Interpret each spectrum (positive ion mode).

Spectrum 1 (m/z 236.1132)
217.952:31 212.953:4 212.934:23 202.952:10 159.065:100[C7H11O4+ loss of C2H7NO2] 102.970:4 84.960:25
-> Likely triacetin, CC(=O)OCC(COC(C)=O)OC(C)=O (C9H14O6, [M+NH4]+). Confidence 0.70. RT 0.6 min.
Ranked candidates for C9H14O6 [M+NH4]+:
- 70% triacetin, CC(=O)OCC(COC(C)=O)OC(C)=O
- 6% 1,1-diacetyloxypropan-2-yl acetate, CC(=O)OC(C)C(OC(C)=O)OC(C)=O
- 4% [2-acetyloxy-2-(2-oxopropoxy)ethyl] acetate, CC(=O)COC(COC(C)=O)OC(C)=O
- 4% (5-acetyloxy-1,4-dioxan-2-yl)methyl acetate, CC(=O)OCC1COC(OC(C)=O)CO1
- 3% 2,2-diacetyloxypropyl acetate, CC(=O)OCC(C)(OC(C)=O)OC(C)=O
- 13% something else

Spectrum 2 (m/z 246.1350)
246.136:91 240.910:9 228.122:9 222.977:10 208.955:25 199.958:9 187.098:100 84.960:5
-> No formula scored well. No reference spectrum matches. RT 0.7 min.

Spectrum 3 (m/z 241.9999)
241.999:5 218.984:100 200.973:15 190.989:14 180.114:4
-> Likely inorganic or metal-containing ion. Confidence 0.80. RT 0.7 min.

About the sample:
Source given for the study: environmental samples
MS platform: Q Exactive
Extract: solid phase extraction (PPL), methanol
Material: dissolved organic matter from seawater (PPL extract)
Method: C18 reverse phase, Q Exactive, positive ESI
Data set: Lab ETNP 2017 and 2018
